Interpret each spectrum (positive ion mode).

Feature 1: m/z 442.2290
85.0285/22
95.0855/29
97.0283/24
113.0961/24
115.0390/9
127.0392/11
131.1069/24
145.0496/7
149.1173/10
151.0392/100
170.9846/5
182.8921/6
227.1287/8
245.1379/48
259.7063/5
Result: Ion formula probably C18H36NO11+. This ion alone may not settle the call. Estimated probability 0.79. It comes off at 2.1 min.
Annotated peaks: 85.0285: C4H5O2+; 95.0855: C7H11+; 97.0283: C5H5O2+; 113.0961: C7H13O+; 115.0390: C5H7O3+; 127.0392: C6H7O3+; 131.1069: C7H15O2+; 145.0496: C6H9O4+; 149.1173: C7H17O3+; 151.0392: C8H7O3+; 227.1287: C12H19O4+; 245.1379: C12H21O5+ (C6H15NO6 lost)

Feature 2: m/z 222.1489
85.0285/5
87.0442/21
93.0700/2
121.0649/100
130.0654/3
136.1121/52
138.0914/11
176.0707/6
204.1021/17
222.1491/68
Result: Ion formula probably C13H20NO2+. May be an in-source fragment. Estimated probability 0.55. It comes off at 1.8 min.
Annotated peaks: 85.0285: C4H5O2+ (C9H15N lost); 87.0442: C4H7O2+ (C9H13N lost); 121.0649: C8H9O+ (C5H11NO lost); 136.1121: C9H14N+ (C4H6O2 lost); 138.0914: C8H12NO+ (C5H8O lost); 222.1491: C13H20NO2+ (precursor)

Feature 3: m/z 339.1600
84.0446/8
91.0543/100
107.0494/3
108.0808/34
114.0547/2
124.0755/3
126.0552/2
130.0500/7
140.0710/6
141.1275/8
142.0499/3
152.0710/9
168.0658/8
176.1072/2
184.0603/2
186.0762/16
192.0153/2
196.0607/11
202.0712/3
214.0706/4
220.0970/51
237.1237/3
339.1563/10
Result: Low-mass fragments fit 152.0710 C8H10NO2+, 141.1275 C9H17O+, 140.0710 C7H10NO2+, 130.0500 C5H8NO3+, 108.0808 C7H10N+, 91.0543 C7H7+, 84.0446 C4H6NO+. Possible markers: 91.0543 (benzyl or tropylium). No formula scored well. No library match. It comes off at 1.3 min.

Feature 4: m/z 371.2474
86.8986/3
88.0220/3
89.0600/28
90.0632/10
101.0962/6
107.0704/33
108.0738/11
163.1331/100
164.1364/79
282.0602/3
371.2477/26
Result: Low-mass fragments fit 163.1331 C8H19O3+, 107.0704 C4H11O3+, 101.0962 C6H13O+, 89.0600 C4H9O2+. Possible markers: 89.0600 (polyethylene glycol unit). No formula scored well. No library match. It comes off at 2.2 min.

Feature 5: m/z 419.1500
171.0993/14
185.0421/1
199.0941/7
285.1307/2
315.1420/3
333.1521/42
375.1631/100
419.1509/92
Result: C16H28NaO11+; most likely C16H28O11 as [M+Na]+. No structure assigned. Estimated probability 0.78. It comes off at 2.0 min.
Annotated peaks: 171.0993: C7H16NaO3+; 199.0941: C8H16NaO4+; 333.1521: C13H26NaO8+ (C3H2O3 lost); 375.1631: C15H28NaO9+ (CO2 lost); 419.1509: C16H28NaO11+ (precursor)

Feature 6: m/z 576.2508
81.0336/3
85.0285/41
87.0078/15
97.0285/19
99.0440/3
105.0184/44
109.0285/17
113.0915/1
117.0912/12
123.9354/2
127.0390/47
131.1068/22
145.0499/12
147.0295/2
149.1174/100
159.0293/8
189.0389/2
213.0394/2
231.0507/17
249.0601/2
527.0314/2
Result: Low-mass fragments fit 149.1174 C7H17O3+, 131.1068 C7H15O2+, 127.0390 C6H7O3+, 117.0912 C6H13O2+, 109.0285 C6H5O2+, 105.0184 C3H5O4+, 97.0285 C5H5O2+, 87.0078 C3H3O3+, 85.0285 C4H5O2+. No formula scored well. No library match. It comes off at 2.0 min.

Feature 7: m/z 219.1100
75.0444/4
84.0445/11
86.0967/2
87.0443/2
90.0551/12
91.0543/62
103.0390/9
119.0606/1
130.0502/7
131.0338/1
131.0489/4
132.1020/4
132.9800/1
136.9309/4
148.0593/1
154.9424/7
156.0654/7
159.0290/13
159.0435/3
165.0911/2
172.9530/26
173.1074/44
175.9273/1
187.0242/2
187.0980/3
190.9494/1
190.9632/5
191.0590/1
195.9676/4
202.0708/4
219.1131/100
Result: C12H15N2O2+; most likely C12H14N2O2 as [M+H]+. No structure assigned. Estimated probability 0.89. It comes off at 0.8 min.
Annotated peaks: 75.0444: C3H7O2+ (C9H8N2 lost); 84.0445: C4H6NO+ (C8H9NO lost); 90.0551: C3H8NO2+ (C9H7N lost); 91.0543: C7H7+ (C5H8N2O2 lost); 131.0489: C9H7O+ (C3H8N2O lost); 159.0435: C10H7O2+ (C2H8N2 lost); 173.1074: C11H13N2+ (CH2O2 lost); 219.1131: C12H15N2O2+ (precursor)

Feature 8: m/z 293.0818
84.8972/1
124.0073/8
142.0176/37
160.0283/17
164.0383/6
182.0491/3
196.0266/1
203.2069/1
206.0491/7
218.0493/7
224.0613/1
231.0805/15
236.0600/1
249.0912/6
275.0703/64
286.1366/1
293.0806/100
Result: Probably not a sample metabolite as such: calcium adduct ion, CaC12H17N2O4+. Estimated probability 0.71. It comes off at 1.2 min.

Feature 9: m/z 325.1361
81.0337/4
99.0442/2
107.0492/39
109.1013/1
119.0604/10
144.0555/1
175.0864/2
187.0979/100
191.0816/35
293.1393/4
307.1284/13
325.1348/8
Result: Low-mass fragments fit 119.0604 C7H7N2+, 107.0492 C7H7O+. No formula scored well. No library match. It comes off at 2.0 min.

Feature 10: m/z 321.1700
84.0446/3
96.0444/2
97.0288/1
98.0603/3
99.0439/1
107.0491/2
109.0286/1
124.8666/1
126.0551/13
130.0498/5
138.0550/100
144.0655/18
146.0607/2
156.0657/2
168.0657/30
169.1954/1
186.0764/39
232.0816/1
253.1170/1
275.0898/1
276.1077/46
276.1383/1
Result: Low-mass fragments fit 144.0655 C6H10NO3+, 126.0551 C6H8NO2+. No formula scored well. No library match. It comes off at 0.5 min.

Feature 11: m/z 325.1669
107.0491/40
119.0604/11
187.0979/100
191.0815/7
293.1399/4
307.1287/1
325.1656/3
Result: Low-mass fragments fit 119.0604 C7H7N2+, 107.0491 C7H7O+. Tentative formulas, best first: C18H21N4O2+ 0.19. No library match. It comes off at 2.1 min.

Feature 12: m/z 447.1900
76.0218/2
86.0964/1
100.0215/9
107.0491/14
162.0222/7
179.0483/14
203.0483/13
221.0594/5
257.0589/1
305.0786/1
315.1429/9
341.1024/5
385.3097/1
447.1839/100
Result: Low-mass fragments fit 107.0491 C7H7O+, 86.0964 C5H12N+. No formula scored well. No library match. It comes off at 1.8 min.

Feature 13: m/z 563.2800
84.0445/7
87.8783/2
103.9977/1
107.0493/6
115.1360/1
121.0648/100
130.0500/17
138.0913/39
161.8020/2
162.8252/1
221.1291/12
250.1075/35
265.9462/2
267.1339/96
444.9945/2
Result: Low-mass fragments fit 138.0913 C8H12NO+, 130.0500 C5H8NO3+, 121.0648 C8H9O+, 107.0493 C7H7O+, 84.0445 C4H6NO+. Tentative formulas, best first: C25H43N2O12+ 0.24. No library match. It comes off at 0.7 min.

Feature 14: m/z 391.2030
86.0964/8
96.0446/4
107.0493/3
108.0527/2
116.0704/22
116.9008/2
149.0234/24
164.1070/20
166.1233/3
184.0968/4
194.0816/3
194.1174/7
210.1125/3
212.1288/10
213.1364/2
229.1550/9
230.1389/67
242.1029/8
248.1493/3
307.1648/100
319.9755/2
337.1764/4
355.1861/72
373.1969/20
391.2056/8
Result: Low-mass fragments fit 164.1070 C10H14NO+, 116.0704 C5H10NO2+, 86.0964 C5H12N+. No formula scored well. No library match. It comes off at 1.1 min.

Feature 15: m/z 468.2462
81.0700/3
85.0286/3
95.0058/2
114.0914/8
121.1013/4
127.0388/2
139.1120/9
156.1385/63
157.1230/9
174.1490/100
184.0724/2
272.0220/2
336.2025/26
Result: Precursor loses C5H8O4 to 336.2025. Low-mass fragments fit 174.1490 C9H20NO2+, 157.1230 C9H17O2+, 156.1385 C9H18NO+, 139.1120 C9H15O+, 114.0914 C6H12NO+. Tentative formulas, best first: C20H38NO11+ 0.18. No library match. It comes off at 2.1 min.

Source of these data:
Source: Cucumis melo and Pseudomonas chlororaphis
MS platform: Q Exactive
Preparation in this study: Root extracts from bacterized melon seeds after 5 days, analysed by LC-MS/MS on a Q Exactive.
Setting: root position: mitad
Time: 5 days
Material: seed root
Data set: Bacterized roots 3
